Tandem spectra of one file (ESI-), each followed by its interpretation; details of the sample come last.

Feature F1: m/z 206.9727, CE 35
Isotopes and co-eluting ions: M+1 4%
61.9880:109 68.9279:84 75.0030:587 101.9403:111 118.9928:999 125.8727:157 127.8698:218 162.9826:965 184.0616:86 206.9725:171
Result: Reads as inorganic or metal-containing ion. Eluted at 317 s.

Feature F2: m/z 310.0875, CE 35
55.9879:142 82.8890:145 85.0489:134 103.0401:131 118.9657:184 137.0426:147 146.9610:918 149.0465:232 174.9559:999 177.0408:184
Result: Composition C12H13N4O6-; not identified further. What was isolated is the M+1 isotope of that ion. Eluted at 317 s.

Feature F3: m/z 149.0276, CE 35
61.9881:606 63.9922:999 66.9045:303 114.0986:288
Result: Tentative composition C5H9O3S-. A better scan would help confirm this. Much of the strong signal is not assigned to this ion. The spectrum may be mixed. Eluted at 317 s.

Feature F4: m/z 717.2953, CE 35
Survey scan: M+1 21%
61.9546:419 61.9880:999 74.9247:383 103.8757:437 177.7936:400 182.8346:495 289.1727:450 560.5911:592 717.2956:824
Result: Composition C29H45N6O15-; not identified further. A better scan would help confirm this. Much of the strong signal is not assigned to this ion. Eluted at 317 s.

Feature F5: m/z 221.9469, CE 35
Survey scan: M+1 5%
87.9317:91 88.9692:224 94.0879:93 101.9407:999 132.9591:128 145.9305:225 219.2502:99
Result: Reads as inorganic or metal-containing ion. Eluted at 318 s.

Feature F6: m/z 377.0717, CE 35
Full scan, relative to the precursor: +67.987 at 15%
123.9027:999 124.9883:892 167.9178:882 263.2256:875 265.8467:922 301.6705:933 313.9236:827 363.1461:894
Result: Composition C13H14N4NaO8-; not identified further. Another ion of the same compound would help confirm this. Much of the strong signal is not assigned to this ion. Eluted at 318 s.

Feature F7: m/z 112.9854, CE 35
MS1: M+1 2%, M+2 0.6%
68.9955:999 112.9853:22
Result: [M-H]- of C2HF3O2; best candidate, uncertain: Trifluoroacetic acid, O=C(O)C(F)(F)F. Likely class: Carboxylic acids and derivatives. Eluted at 318 s.
Peaks: 68.9955 CF3- (loss of CO2); 112.9853 C2F3O2- (precursor)
Ranked candidates for C2HF3O2 [M-H]-: Trifluoroacetic acid, O=C(O)C(F)(F)F, p=60%; other, p=40%

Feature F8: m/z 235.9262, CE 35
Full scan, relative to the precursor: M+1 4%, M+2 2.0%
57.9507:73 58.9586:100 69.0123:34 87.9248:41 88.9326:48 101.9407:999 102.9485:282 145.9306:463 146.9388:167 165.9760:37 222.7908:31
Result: Reads as inorganic or metal-containing ion. Eluted at 319 s.

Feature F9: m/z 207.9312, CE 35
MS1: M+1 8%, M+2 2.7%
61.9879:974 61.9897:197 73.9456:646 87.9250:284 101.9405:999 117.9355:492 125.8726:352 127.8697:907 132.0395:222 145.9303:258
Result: Reads as inorganic or metal-containing ion. Eluted at 319 s.

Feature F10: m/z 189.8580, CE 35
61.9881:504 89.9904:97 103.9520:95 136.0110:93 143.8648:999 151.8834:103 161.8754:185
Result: Reads as inorganic or metal-containing ion. A better scan would help confirm this. Eluted at 319 s.

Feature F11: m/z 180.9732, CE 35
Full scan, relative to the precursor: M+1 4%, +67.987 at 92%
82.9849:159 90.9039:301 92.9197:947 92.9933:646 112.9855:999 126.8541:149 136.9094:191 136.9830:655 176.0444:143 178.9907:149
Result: Reads as inorganic or metal-containing ion. Eluted at 319 s.

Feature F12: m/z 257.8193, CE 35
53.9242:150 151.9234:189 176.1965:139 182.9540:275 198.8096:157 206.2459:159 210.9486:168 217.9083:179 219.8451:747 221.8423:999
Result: Reads as inorganic or metal-containing ion. Eluted at 320 s.

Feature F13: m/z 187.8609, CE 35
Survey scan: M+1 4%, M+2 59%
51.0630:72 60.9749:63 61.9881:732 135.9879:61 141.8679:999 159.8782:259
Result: Reads as inorganic or metal-containing ion. A better scan would help confirm this. Eluted at 320 s.

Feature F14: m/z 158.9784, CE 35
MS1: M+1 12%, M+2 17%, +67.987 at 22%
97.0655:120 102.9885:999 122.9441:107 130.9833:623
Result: Probably not a sample metabolite as such: magnesium adduct ion, MgC3H3O6-. A better scan would help confirm this. Eluted at 321 s.

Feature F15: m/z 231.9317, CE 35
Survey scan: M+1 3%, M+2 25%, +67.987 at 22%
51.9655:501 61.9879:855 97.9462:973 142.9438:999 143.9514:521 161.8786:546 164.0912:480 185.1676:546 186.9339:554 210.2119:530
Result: Reads as inorganic or metal-containing ion. Eluted at 321 s.

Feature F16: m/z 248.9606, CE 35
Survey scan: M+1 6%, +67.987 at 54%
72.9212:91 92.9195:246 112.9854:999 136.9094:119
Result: Reads as inorganic or metal-containing ion. A better scan would help confirm this. Eluted at 321 s.

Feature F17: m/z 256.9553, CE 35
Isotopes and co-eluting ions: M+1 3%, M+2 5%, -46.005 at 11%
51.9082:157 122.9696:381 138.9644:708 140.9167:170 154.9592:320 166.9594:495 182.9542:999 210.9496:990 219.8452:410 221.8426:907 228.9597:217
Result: Reads as inorganic or metal-containing ion. Eluted at 321 s.

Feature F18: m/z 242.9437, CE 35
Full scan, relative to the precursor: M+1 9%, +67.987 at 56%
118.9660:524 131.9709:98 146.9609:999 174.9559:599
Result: Reads as inorganic or metal-containing ion. A better scan would help confirm this. Eluted at 321 s.

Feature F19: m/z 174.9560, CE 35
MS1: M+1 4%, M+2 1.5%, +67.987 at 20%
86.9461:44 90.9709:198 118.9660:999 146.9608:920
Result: Probably not a sample metabolite as such: calcium adduct ion, CaC3H3O6-. Eluted at 322 s.

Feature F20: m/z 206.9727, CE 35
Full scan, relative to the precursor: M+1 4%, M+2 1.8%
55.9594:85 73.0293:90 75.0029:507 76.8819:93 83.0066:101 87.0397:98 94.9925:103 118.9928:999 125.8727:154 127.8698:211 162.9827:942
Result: Reads as inorganic or metal-containing ion. A better scan would help confirm this. Eluted at 322 s.

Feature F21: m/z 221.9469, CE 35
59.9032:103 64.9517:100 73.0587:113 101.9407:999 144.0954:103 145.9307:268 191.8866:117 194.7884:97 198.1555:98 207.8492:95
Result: Reads as inorganic or metal-containing ion. Eluted at 322 s.

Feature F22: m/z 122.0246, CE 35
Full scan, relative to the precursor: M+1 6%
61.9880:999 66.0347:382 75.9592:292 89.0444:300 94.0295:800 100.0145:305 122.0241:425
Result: Tentative composition C6H4NO2-. A better scan would help confirm this. Much of the strong signal is not assigned to this ion. Eluted at 322 s.

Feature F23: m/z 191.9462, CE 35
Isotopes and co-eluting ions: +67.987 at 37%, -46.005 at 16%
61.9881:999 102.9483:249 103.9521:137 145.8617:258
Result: Reads as inorganic or metal-containing ion. Eluted at 323 s.

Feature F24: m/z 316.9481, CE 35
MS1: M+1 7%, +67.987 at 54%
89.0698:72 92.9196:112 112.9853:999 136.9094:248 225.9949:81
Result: Reads as inorganic or metal-containing ion. Eluted at 323 s.

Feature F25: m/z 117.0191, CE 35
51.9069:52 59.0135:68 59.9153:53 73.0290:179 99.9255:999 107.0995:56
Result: Composition C4H5O4-; not identified further. The spectrum may be mixed. Eluted at 323 s.

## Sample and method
Species: Vibrio cholerae
MS platform: Thermo Fusion Orbitrap
Sample: genotype: wild type; method: rp neg; strain: N16961 background; material: bacterial cells; sample source: Bacterial origin
Project: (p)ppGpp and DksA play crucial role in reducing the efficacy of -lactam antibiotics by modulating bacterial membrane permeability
